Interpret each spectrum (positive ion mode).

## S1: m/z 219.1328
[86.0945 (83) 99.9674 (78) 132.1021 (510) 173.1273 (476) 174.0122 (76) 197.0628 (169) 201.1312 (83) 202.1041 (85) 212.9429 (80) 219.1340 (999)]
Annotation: [M+H]+ of C9H18N2O4; probably Serylleucine, CC(C)CC(NC(=O)C(N)CO)C(=O)O or a near isomer. Likely class: Carboxylic acids and derivatives. Confidence 0.75. tR 0.9 min.
Annotated peaks: m/z 132.1021 C6H14NO2+ (C3H5NO2 lost); m/z 173.1273 C8H17N2O2+ (CH2O2 lost); m/z 219.1340 precursor
Ranked candidates for C9H18N2O4 [M+H]+: Serylleucine, CC(C)CC(NC(=O)C(N)CO)C(=O)O 0.43; CC(C)CC(NC(=O)C(O)CN)C(=O)O 0.05; other 0.52

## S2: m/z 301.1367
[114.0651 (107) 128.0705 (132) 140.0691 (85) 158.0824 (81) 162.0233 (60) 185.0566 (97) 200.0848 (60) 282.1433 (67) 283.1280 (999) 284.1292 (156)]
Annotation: Fragments with one fitting formula: 128.0705 C6H10NO2+, 114.0651 C4H8N3O+. No formula scored well. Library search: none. tR 0.6 min.

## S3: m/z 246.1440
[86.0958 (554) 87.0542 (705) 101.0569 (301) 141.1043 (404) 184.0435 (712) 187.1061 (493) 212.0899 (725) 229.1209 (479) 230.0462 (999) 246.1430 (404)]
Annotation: Best ion formula, uncertain: C10H20N3O4+. This scan alone may not settle the call. tR 0.9 min.

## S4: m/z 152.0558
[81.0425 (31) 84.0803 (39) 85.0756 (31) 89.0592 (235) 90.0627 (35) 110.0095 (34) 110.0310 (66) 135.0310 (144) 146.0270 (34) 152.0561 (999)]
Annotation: Best ion formula, uncertain: C5H6N5O+. This scan alone may not settle the call. tR 0.6 min.

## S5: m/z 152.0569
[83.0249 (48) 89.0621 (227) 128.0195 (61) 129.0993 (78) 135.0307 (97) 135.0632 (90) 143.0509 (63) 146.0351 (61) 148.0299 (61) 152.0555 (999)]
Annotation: The ion is C5H6N5O+. This scan alone may not settle the call. tR 0.6 min.

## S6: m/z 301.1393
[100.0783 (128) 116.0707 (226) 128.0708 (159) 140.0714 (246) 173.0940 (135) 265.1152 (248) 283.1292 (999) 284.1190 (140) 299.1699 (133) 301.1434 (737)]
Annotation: Precursor loses H2O to 283.1292. Formula candidates: C13H21N2O6+ (score 0.85, explains 46%). The first would be C13H20N2O6 as [M+H]+. Under C13H21N2O6+: fragments: 283.1292 C13H19N2O5+, 128.0708 C6H10NO2+, 116.0707 C5H10NO2+. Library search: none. tR 0.6 min.

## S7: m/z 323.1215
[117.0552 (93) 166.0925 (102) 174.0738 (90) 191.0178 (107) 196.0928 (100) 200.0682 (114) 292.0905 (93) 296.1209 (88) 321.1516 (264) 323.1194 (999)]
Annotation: Best ion formula, uncertain: C13H20N2NaO6+. This ion alone may not settle the call. tR 0.7 min.

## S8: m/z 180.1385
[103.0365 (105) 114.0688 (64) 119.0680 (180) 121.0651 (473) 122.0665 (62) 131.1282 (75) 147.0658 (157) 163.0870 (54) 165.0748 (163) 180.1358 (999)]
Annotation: Precursor loses C3H9N to 121.0651. Fragments with one fitting formula: 121.0651 C8H9O+. No formula scored well. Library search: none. tR 0.6 min.

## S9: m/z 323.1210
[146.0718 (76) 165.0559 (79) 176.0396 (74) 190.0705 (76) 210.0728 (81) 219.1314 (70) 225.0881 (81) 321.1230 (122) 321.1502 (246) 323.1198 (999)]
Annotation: Best ion formula, uncertain: C13H20N2NaO6+. This ion alone may not settle the call. tR 0.7 min.

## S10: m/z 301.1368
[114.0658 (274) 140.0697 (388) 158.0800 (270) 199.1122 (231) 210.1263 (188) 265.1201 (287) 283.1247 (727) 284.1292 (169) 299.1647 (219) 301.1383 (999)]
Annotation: Precursor loses H2O to 283.1247. No formula scored well. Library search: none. tR 0.6 min.

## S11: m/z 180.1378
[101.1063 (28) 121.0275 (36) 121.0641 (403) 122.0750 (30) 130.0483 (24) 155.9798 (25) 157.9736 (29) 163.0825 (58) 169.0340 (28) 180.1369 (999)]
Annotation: Best ion formula, uncertain: C11H18NO+. Confidence 0.87. tR 0.6 min.
Annotated peaks: m/z 121.0641 C8H9O+ (C3H9N lost); m/z 180.1369 precursor

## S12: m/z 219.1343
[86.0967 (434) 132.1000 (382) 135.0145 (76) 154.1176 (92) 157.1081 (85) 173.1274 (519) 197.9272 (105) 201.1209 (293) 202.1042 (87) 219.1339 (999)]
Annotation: Ion C9H19N2O4+, likely [M+H]+ of C9H18N2O4; structure open. tR 0.9 min.

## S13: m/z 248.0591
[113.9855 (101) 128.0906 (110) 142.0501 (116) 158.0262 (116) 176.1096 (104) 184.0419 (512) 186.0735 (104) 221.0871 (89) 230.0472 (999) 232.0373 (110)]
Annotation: Precursor loses H2O to 230.0472, CH2O2 + H2O to 184.0419. Fragments with one fitting formula: 142.0501 C6H8NO3+. Formula candidates: C9H14NO5S+ (score 0.41, explains 42%). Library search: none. tR 0.8 min.

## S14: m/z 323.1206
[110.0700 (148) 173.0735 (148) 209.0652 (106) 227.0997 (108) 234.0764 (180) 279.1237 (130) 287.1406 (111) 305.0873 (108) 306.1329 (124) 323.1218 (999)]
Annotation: Best ion formula, uncertain: C13H20N2NaO6+. This ion alone may not settle the call. tR 0.6 min.

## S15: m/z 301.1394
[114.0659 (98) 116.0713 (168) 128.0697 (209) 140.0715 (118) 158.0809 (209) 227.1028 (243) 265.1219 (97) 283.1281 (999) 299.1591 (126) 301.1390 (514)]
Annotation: Best ion formula, uncertain: C13H21N2O6+. Confidence 0.84. tR 0.7 min.
Annotated peaks: m/z 128.0697 C6H10NO2+; m/z 158.0809 C7H12NO3+; m/z 227.1028 C10H15N2O4+ (C3H6O2 lost); m/z 283.1281 C13H19N2O5+ (H2O lost); m/z 301.1390 precursor

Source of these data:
Organism or sample type: Homo sapiens
Acquired on: maXis impact HD
Study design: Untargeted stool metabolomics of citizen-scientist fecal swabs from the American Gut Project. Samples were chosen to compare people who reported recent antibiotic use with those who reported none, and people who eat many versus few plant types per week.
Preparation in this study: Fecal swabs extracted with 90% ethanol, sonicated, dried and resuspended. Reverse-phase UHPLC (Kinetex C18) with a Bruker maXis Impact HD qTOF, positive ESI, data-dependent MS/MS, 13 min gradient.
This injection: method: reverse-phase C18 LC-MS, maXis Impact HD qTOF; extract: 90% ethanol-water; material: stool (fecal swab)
Title: American Gut Phase 1 - Metabolomics
Keywords: human, stool, fecal, metabolome
